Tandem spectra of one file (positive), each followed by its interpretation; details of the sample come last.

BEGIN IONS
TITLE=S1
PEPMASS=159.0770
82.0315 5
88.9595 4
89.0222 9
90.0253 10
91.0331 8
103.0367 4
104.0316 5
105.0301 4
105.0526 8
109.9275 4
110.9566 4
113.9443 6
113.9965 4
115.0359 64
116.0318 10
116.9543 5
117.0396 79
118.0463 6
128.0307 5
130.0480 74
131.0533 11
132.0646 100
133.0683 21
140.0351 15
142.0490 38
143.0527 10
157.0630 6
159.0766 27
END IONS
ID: Small ions: 142.0490 C6H8NO3+, 132.0646 C5H10NO3+. No confident formula. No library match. Eluted at 1.9 min.

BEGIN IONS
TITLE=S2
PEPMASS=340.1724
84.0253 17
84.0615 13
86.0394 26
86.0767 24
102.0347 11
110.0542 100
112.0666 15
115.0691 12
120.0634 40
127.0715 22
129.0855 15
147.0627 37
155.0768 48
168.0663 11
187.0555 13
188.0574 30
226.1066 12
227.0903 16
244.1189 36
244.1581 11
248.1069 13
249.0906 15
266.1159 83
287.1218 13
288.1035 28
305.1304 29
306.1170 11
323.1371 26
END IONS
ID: Small ions: 102.0347 C7H4N+. No confident formula. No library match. Eluted at 2.0 min.

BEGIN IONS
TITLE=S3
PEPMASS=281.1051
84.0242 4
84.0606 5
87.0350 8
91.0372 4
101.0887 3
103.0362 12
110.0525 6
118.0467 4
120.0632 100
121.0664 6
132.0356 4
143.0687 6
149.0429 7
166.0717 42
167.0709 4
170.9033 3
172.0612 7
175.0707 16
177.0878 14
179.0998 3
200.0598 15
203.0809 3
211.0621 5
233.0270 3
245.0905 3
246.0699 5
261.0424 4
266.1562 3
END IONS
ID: Reads as magnesium adduct ion (MgC11H19N3O2S+). Eluted at 2.0 min.

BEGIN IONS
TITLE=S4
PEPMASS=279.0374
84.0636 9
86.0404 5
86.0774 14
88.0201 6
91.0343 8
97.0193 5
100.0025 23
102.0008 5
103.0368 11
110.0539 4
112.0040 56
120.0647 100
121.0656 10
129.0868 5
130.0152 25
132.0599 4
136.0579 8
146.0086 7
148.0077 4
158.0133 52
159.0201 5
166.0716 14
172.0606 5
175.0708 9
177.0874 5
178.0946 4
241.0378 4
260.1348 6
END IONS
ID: Small ions: 120.0647 C4H10NO3+, 100.0025 C3H2NO3+. No confident formula. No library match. Eluted at 2.1 min.

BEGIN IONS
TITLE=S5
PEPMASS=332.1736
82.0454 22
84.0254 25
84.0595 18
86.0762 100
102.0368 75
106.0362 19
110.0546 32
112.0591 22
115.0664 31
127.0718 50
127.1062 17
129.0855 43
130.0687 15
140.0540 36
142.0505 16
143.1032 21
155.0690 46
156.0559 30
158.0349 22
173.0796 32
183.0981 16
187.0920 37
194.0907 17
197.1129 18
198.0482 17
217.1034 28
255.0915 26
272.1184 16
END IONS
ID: Small ions: 142.0505 C6H8NO3+. No confident formula. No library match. Eluted at 2.2 min.

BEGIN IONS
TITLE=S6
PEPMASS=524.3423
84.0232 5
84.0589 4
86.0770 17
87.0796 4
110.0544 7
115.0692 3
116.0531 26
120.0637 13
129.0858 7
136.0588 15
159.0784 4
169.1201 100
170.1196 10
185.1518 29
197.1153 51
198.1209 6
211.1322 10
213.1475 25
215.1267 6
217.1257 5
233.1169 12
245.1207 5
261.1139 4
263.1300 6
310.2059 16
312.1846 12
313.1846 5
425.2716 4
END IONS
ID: Tentatively CC(C)CC(NC(=O)C(N)C(C)C)C(=O)N1CCCC1C(=O)NC(C(=O)N1CCCC1C(=O)O)C(C)C or a related isomer (C26H45N5O6, [M+H]+). Class: Polypeptides. A better scan would help confirm this. Eluted at 2.7 min.
Peak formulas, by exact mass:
  197.1153 C9H15N3O2+•
  211.1322 C12H19O3+
  213.1475 C12H21O3+
  233.1169 C14H17O3+
  261.1139 C16H13N4+
  263.1300 C16H15N4+
Candidates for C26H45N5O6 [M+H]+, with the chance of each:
  CC(C)CC(NC(=O)C(N)C(C)C)C(=O)N1CCCC1C(=O)NC(C(=O)N1CCCC1C(=O)O)C(C)C (36%)
  CCC(C)C(NC(=O)C(N)C(C)C)C(=O)N1CCCC1C(=O)NC(C(=O)N1CCCC1C(=O)O)C(C)C (in silico) (4%)
  something else (60%)

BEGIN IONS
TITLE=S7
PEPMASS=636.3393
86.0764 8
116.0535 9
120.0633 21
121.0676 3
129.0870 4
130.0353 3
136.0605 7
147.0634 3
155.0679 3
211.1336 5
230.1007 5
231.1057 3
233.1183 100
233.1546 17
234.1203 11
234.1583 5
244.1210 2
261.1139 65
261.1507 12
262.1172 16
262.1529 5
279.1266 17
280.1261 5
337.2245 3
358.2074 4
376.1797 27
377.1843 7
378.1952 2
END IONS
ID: C34H46N5O7+; most likely C34H45N5O7 as [M+H]+. No structure assigned. A better scan would help confirm this. Eluted at 2.8 min.
Peak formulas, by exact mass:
  136.0605 C4H10NO4+
  211.1336 C12H19O3+
  233.1183 C14H17O3+
  233.1546 C15H21O2+
  261.1139 C16H13N4+
  261.1507 C19H19N+•
  279.1266 C18H17NO2+•
  280.1261 C8H18N5O6+
  376.1797 C23H24N2O3+•

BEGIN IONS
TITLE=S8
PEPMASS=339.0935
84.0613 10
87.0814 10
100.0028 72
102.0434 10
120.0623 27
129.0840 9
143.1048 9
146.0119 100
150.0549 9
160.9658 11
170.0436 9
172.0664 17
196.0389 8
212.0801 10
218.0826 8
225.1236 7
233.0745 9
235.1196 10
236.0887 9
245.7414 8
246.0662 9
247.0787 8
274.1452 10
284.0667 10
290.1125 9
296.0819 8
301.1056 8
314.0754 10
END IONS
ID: Small ions: 100.0028 C3H2NO3+, 87.0814 C5H11O+. No confident formula. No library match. Eluted at 3.0 min.

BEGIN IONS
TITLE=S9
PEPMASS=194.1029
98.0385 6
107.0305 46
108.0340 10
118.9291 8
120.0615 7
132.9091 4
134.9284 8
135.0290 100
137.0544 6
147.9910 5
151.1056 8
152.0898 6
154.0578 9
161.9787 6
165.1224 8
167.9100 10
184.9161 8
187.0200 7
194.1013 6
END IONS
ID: Best ion formula, uncertain: C8H12N5O+. A better scan would help confirm this. Eluted at 3.7 min.

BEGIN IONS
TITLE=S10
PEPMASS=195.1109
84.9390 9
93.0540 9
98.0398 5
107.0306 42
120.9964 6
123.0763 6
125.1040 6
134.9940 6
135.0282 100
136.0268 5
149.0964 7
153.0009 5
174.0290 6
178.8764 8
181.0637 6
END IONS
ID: No confident formula. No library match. Eluted at 4.0 min.

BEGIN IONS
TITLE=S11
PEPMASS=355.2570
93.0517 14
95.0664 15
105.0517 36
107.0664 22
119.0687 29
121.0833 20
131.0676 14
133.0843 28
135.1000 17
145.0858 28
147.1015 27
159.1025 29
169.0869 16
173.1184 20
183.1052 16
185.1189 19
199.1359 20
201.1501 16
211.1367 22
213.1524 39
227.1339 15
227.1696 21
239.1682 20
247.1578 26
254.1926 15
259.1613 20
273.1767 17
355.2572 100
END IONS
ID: No confident formula. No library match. Eluted at 4.6 min.

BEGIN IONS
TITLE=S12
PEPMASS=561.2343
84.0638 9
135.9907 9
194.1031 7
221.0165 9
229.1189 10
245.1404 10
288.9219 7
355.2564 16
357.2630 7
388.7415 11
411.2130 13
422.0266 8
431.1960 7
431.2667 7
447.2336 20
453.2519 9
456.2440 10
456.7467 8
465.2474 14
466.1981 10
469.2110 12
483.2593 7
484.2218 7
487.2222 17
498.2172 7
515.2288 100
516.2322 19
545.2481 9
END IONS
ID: Best ion formula, uncertain: C29H37O11+. A better scan would help confirm this. Eluted at 4.7 min.

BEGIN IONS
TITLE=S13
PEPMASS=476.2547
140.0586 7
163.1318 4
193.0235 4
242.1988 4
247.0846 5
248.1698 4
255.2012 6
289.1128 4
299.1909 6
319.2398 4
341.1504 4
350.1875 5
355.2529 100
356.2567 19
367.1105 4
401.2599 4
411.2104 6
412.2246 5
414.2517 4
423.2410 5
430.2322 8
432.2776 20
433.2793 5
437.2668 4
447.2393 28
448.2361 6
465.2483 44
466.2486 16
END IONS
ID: Best ion formula, uncertain: C28H34N3O4+. Eluted at 4.7 min.

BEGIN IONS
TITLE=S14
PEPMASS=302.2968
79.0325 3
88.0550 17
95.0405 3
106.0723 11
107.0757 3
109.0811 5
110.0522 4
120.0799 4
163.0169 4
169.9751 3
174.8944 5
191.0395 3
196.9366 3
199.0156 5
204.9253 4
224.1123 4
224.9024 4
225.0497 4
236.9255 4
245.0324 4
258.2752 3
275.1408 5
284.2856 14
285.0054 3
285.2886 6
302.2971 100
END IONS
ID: Neutral losses: H2O to 284.2856. No confident formula. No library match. Eluted at 4.8 min.

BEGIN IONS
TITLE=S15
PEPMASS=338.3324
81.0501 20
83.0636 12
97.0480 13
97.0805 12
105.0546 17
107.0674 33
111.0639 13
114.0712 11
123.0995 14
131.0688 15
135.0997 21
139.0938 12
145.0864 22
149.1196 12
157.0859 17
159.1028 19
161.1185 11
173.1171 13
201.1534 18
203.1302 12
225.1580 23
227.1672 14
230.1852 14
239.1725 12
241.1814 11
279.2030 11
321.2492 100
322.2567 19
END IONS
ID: Small ions: 105.0546 C4H9O3+. No confident formula. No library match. Eluted at 5.8 min.

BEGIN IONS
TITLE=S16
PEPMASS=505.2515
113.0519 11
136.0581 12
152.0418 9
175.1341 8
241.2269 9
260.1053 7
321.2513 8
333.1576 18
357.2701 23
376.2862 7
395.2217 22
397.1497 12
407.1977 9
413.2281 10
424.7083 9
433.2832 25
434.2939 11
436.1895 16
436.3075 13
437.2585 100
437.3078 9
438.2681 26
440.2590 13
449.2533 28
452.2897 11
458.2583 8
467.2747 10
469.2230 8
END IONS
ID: Tentatively Velusetrag, CC(C)n1c(=O)c(C(=O)NC2CC3CCC(C2)N3CC(O)CN(C)S(C)(=O)=O)cc2ccccc21 (C25H36N4O5S, [M+H]+). A better scan would help confirm this. Eluted at 5.8 min.
Peak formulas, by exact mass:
  241.2269 C14H29N2O+
  260.1053 C10H18N3O3S+
  413.2281 C24H33N2O2S+ (CH4N2O3 lost)
  433.2832 C23H37N4O4+ (C2OS lost)
  436.1895 C21H30N3O5S+ (C4H7N lost)
Candidates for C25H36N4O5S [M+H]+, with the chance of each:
  Velusetrag, CC(C)n1c(=O)c(C(=O)NC2CC3CCC(C2)N3CC(O)CN(C)S(C)(=O)=O)cc2ccccc21 (51%)
  something else (49%)

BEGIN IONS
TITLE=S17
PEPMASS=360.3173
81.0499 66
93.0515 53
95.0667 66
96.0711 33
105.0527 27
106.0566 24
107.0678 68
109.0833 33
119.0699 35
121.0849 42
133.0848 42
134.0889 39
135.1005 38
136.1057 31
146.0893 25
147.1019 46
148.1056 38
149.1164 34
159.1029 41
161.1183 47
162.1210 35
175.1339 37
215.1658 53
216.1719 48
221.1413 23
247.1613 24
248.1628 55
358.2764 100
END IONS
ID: Small ions: 149.1164 C7H17O3+, 147.1019 C7H15O3+, 119.0699 C5H11O3+. No confident formula. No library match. Eluted at 5.8 min.

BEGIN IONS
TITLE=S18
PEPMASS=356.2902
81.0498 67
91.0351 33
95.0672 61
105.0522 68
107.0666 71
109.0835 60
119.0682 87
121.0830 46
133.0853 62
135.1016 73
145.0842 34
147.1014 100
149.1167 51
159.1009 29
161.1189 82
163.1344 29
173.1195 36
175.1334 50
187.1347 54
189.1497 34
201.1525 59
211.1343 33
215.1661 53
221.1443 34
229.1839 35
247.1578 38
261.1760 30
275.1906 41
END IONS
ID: Small ions: 149.1167 C7H17O3+, 135.1016 C6H15O3+. No confident formula. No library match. Eluted at 5.9 min.

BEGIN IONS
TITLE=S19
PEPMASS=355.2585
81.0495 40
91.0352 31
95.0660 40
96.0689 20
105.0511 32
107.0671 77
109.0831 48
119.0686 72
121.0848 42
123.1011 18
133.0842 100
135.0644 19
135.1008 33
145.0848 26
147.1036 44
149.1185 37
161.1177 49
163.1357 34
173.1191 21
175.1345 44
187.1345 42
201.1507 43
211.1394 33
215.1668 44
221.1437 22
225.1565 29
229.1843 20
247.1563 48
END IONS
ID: Small ions: 161.1177 C8H17O3+, 135.1008 C6H15O3+. No confident formula. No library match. Eluted at 5.9 min.

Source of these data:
Instrument: maXis
Study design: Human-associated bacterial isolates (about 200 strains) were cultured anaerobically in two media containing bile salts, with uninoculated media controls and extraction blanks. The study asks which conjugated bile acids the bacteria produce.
Run type: medium control
Time: 72 h anaerobic incubation
Medium: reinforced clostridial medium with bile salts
Extract: methanol
Strain: Prevotella oris F0302
Method: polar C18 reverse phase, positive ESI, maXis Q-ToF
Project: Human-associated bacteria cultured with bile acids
